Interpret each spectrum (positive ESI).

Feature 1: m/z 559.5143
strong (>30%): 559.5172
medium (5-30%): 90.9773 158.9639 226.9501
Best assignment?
Ion formula C34H68N2NaO2+; adduct and structure open. Another ion of the same compound would help confirm this. Observed at 11.8 min.

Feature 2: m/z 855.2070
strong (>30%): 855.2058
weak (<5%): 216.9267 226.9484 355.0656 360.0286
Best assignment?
Likely siloxane background ion. This scan alone may not settle the call. (p = 0.93). Observed at 10.9 min.

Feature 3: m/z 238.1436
strong (>30%): 178.1226 [C11H16NO+]
medium (5-30%): 109.0654 [C7H9O+] 119.0852 [C9H11+] 136.1121 [C9H14N+] 137.0965 [C9H13O+] 148.0755 [C9H10NO+] 179.1248 238.1433 [C13H20NO3+ precursor]
weak (<5%): 108.0804 121.0877 150.1287 162.0905
Identity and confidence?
Ion C13H20NO3+, likely [M+H]+ of C13H19NO3; structure open. (p = 0.88). Observed at 5.4 min.

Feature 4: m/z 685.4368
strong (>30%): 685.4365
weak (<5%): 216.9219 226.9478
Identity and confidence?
Ion formula C42H63NaO4P+; adduct and structure open. Another ion of the same compound would help confirm this. Observed at 11.7 min.

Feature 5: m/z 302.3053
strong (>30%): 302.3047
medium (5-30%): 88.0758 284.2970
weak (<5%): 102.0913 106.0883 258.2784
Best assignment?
Ion formula C18H40NO2+; adduct and structure open. Observed at 6.4 min.

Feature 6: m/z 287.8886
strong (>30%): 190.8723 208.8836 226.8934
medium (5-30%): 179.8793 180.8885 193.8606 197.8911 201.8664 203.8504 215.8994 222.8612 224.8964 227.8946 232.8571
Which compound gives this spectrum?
Likely inorganic or metal-containing ion. (p = 0.80). Observed at 13.3 min.

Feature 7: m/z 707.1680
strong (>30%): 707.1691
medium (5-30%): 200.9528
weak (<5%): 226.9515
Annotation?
Likely siloxane background ion. This scan alone may not settle the call. (p = 0.93). Observed at 10.0 min.

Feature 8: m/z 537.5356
strong (>30%): 282.2795 [C18H36NO+]
medium (5-30%): 281.2959 [C18H37N2+] 283.2823 299.3062 [C18H39N2O+] 300.3078
weak (<5%): 537.5347 [C34H69N2O2+ precursor]
Best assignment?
Tentatively N-[2-(hexadecanoylamino)ethyl]hexadecanamide, CCCCCCCCCCCCCCCC(=O)NCCNC(=O)CCCCCCCCCCCCCCC or a related isomer (C34H68N2O2, [M+H]+). Likely class: Fatty Acyls. (p = 0.68). Observed at 11.9 min.
Chance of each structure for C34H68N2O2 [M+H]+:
N-[2-(hexadecanoylamino)ethyl]hexadecanamide, CCCCCCCCCCCCCCCC(=O)NCCNC(=O)CCCCCCCCCCCCCCC, p=0.68
none of these, p=0.32

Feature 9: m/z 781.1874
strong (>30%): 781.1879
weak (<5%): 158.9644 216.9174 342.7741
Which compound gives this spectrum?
Likely siloxane background ion. This scan alone may not settle the call. (p = 0.93). Observed at 10.5 min.

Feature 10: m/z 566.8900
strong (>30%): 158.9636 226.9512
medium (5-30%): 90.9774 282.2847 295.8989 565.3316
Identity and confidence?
Likely inorganic or metal-containing ion. (p = 0.80). Observed at 12.3 min.

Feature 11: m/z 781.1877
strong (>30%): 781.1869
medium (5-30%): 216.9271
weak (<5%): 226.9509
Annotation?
Likely siloxane background ion. This scan alone may not settle the call. (p = 0.93). Observed at 10.4 min.

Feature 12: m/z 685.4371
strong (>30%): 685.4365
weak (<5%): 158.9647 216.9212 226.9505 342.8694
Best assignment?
Ion formula C42H63NaO4P+; adduct and structure open. Another ion of the same compound would help confirm this. Observed at 11.7 min.

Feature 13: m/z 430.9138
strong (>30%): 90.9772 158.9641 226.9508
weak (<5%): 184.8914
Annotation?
Probably not a sample metabolite as such: salt cluster ion, C6H6O12Na7+. (p = 0.84). Observed at 13.2 min.

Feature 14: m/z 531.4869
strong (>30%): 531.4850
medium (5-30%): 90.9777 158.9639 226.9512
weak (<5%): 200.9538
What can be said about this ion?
Ion formula C32H64N2NaO2+; adduct and structure open. Another ion of the same compound would help confirm this. Observed at 11.2 min.

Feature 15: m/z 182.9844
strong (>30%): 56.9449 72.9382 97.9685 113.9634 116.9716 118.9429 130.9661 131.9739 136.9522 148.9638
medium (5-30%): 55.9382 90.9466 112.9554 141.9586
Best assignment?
Likely inorganic or metal-containing ion. (p = 0.80). Observed at 13.3 min.

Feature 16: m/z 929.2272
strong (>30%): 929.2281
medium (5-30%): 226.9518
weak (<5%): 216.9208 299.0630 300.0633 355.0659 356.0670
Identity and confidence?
Likely siloxane background ion. This scan alone may not settle the call. (p = 0.93). Observed at 11.3 min.

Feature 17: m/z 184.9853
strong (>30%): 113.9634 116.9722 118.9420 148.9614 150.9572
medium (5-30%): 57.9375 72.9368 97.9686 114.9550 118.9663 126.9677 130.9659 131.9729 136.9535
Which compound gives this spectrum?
Likely inorganic or metal-containing ion. (p = 0.80). Observed at 13.3 min.

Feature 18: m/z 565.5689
strong (>30%): 158.9629 282.2798 [C18H36NO+] 310.3113 [C20H40NO+]
medium (5-30%): 90.9769 226.9494 281.2933 [C18H37N2+] 283.2827 299.3050 [C18H39N2O+] 300.3083 309.3262 [C20H41N2+] 311.3134 327.3372 [C20H43N2O+] 328.3423 565.5625 [C36H73N2O2+ precursor]
What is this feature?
Likely N-[2-(hexadecanoylamino)ethyl]octadecanamide, CCCCCCCCCCCCCCCCCC(=O)NCCNC(=O)CCCCCCCCCCCCCCC or a close isomer (C36H72N2O2, [M+H]+). (p = 0.72). Observed at 13.1 min.
Chance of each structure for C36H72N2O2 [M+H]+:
N-[2-(hexadecanoylamino)ethyl]octadecanamide, CCCCCCCCCCCCCCCCCC(=O)NCCNC(=O)CCCCCCCCCCCCCCC, p=0.72
none of these, p=0.28

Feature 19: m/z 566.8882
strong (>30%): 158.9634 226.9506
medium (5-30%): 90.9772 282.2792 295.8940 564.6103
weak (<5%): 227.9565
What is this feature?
Likely inorganic or metal-containing ion. (p = 0.80). Observed at 12.8 min.

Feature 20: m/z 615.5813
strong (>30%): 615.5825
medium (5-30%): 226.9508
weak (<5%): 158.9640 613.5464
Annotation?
Likely inorganic or metal-containing ion. (p = 0.80). Observed at 11.8 min.

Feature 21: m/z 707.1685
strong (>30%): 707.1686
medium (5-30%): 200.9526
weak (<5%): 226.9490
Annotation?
Likely siloxane background ion. This scan alone may not settle the call. (p = 0.93). Observed at 10.0 min.

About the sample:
Acquired on: maXis
Sample metadata: run type: blank; method: C18 reversed-phase UHPLC, maXis Impact, positive mode
Title: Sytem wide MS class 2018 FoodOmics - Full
